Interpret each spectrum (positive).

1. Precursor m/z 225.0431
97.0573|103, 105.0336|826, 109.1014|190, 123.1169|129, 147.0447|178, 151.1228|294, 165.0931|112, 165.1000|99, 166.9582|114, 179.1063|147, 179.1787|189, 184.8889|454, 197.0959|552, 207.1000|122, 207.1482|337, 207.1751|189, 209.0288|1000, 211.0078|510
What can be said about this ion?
Unknown. tR 32.0 min.

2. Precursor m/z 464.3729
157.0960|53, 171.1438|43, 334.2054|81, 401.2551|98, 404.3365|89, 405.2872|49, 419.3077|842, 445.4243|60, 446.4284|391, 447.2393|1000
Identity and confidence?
Tentative composition C28H50NO4+. Much of the strong signal is not assigned to this ion. tR 29.8 min.

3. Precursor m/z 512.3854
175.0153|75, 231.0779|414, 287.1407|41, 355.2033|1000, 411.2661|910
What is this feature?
Candidate ion formulas, none certain: C29H55NO4P+ (100% of fragment height). tR 30.2 min.

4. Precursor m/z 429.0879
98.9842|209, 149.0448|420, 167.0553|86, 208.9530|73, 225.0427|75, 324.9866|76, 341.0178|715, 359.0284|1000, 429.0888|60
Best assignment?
Likely siloxane background ion. tR 28.6 min.

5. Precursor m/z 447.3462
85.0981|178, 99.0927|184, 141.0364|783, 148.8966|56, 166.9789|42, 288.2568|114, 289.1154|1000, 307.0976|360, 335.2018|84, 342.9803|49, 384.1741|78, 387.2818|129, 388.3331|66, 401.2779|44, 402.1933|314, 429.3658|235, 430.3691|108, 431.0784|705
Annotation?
Tentative composition C28H47O4+. A better scan would help confirm this. Much of the strong signal is not assigned to this ion. tR 30.2 min.

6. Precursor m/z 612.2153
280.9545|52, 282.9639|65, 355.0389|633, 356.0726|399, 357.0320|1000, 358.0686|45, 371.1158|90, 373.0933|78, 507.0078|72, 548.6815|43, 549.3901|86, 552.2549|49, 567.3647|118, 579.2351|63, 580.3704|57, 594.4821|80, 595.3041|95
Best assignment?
Likely siloxane background ion. A better scan would help confirm this. tR 31.5 min.

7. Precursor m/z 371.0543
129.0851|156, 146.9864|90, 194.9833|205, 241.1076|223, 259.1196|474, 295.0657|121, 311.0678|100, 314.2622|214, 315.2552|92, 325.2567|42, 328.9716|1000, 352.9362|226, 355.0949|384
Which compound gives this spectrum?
Likely metal adduct ion. A better scan would help confirm this. tR 34.3 min.

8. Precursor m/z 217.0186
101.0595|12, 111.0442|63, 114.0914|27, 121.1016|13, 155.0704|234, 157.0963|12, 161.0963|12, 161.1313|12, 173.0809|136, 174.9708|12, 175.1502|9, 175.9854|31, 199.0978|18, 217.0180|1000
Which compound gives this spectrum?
By mass alone: 111.0442 C6H7O2+. tR 30.3 min.

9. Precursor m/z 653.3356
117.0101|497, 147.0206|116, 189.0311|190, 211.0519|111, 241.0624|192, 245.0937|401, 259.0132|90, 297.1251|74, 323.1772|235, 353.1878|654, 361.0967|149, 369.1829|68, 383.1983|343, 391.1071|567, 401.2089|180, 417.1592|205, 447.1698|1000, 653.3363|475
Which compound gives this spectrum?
Tentative composition C34H55O8P2+. tR 32.6 min.
Peak formulas, by exact mass: 653.3363 = C34H55O8P2+ precursor; 447.1698 = C20H33O7P2+; 417.1592 = C19H31O6P2+; 391.1071 = C16H25O7P2+; 383.1983 = C20H32O5P+; 369.1829 = C19H30O5P+; 361.0967 = C15H23O6P2+; 353.1878 = C19H30O4P+; 323.1772 = C18H28O3P+; 297.1251 = C15H22O4P+; 259.0132 = C6H13O7P2+; 245.0937 = C11H18O4P+; 241.0624 = C11H14O4P+; 211.0519 = C10H12O3P+; 189.0311 = C7H10O4P+; 147.0206 = C5H8O3P+

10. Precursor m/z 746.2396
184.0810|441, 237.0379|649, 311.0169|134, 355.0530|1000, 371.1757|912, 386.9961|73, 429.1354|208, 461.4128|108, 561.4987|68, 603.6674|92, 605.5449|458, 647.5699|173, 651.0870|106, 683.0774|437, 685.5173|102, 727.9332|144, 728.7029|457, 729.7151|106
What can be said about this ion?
Candidate ion formulas, none certain: C34H40N3O16+ (49% of fragment height). tR 30.2 min.

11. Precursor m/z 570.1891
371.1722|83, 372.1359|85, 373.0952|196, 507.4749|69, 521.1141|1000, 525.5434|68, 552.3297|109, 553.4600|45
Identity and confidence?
Tentative composition C28H32N3O8S+. Much of the strong signal is not assigned to this ion. tR 31.2 min.

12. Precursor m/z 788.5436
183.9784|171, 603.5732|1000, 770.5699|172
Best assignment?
Tentative composition C42H79NO10P+. tR 30.1 min.
Peak formulas, by exact mass: 603.5732 = C40H75O3+

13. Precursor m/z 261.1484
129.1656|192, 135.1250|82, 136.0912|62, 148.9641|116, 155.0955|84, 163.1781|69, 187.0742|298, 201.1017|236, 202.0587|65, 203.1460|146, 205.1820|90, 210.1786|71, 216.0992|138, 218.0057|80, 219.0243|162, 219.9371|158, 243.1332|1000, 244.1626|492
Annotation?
Tentative composition C16H21O3+. This ion alone may not settle the call. Much of the strong signal is not assigned to this ion. tR 30.1 min.

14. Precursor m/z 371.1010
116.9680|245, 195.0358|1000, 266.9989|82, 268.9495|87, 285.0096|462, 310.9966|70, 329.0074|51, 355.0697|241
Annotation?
Likely siloxane background ion. tR 28.4 min.

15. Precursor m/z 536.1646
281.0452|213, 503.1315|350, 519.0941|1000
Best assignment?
Likely siloxane background ion. A better scan would help confirm this. tR 30.5 min.

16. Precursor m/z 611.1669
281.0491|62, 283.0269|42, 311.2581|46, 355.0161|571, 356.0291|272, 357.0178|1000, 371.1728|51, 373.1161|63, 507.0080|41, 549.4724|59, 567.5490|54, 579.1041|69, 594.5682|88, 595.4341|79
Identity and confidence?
Likely siloxane background ion. A better scan would help confirm this. tR 28.6 min.

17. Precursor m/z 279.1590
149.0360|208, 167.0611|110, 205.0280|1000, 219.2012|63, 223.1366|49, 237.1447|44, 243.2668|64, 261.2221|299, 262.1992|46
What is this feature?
Ion formula C16H23O4+; adduct and structure open. A better scan would help confirm this. Much of the strong signal is not assigned to this ion. tR 31.0 min.

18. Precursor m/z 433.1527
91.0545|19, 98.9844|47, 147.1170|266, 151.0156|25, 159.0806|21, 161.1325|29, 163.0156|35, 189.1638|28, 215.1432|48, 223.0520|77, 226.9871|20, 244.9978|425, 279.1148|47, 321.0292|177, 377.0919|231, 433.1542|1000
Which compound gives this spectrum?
Precursor loses C4H8 to 377.0919. By mass alone: 161.1325 C12H17+, 147.1170 C11H15+. Candidate ion formulas, none certain: C19H31O7P2+ (100% of fragment height). tR 33.9 min.

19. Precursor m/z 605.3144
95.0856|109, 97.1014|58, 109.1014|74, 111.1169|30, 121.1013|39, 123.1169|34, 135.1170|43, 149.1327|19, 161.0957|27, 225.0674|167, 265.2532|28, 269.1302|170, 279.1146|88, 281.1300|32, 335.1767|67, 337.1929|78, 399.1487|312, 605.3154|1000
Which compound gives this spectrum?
Tentatively Bis (2,4-di-tert-butylphenyl) pentaerythritol diphosphite, CC(C)(C)c1ccc(OP2OCC3(CO2)COP(Oc2ccc(C(C)(C)C)cc2C(C)(C)C)OC3)c(C(C)(C)C)c1 (C33H50O6P2, [M+H]+). tR 33.3 min.
Structure candidates for C33H50O6P2 [M+H]+, most likely first: Bis (2,4-di-tert-butylphenyl) pentaerythritol diphosphite, CC(C)(C)c1ccc(OP2OCC3(CO2)COP(Oc2ccc(C(C)(C)C)cc2C(C)(C)C)OC3)c(C(C)(C)C)c1, p=0.52; CC(C)Cc1ccc(OP2OCC3(CO2)COP(Oc2ccc(C(C)(C)C)cc2C(C)(C)C)OC3)c(C(C)(C)C)c1, p=0.04; something else, p=0.44
Peak formulas, by exact mass: 605.3154 = C33H51O6P2+ precursor; 399.1487 = C19H29O5P2+; 337.1929 = C19H30O3P+; 335.1767 = C19H28O3P+; 281.1300 = C15H22O3P+; 279.1146 = C15H20O3P+; 269.1302 = C14H22O3P+; 265.2532 = C18H33O+; 225.0674 = C11H14O3P+; 161.0957 = C11H13O+; 149.1327 = C11H17+; 135.1170 = C10H15+; 123.1169 = C9H15+; 121.1013 = C9H13+; 111.1169 = C8H15+; 109.1014 = C8H13+; 97.1014 = C7H13+; 95.0856 = C7H11+

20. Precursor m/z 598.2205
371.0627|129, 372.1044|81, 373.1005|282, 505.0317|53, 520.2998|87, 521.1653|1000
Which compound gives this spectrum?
Candidate ion formulas, none certain: C30H36N3O8S+ (74% of fragment height). tR 31.2 min.

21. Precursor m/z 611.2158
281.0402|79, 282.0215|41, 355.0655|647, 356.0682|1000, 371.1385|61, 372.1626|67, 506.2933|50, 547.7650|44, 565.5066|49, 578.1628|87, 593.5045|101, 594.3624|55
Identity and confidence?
Likely siloxane background ion. A better scan would help confirm this. tR 31.8 min.

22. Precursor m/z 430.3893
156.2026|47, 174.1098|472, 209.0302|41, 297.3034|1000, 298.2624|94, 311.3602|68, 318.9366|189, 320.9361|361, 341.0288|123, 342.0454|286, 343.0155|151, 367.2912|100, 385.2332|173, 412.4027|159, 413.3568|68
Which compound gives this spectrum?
Tentative composition C25H52NO4+. Much of the strong signal is not assigned to this ion. tR 30.9 min.

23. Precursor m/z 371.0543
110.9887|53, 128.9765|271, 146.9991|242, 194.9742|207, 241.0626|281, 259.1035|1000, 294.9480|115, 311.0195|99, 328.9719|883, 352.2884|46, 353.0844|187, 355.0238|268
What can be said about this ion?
Likely metal adduct ion. A better scan would help confirm this. tR 30.6 min.

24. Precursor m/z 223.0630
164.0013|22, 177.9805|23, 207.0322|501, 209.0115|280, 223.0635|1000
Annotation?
Likely siloxane background ion. tR 31.9 min.

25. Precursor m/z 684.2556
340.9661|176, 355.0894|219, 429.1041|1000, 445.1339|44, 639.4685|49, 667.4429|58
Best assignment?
Likely siloxane background ion. A better scan would help confirm this. tR 28.5 min.

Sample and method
Species: Mus musculus
Instrument: LTQ Orbitrap Velos Pro
Material: lung
Method: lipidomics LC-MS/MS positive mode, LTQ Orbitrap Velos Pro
Time: 1 days
Dataset: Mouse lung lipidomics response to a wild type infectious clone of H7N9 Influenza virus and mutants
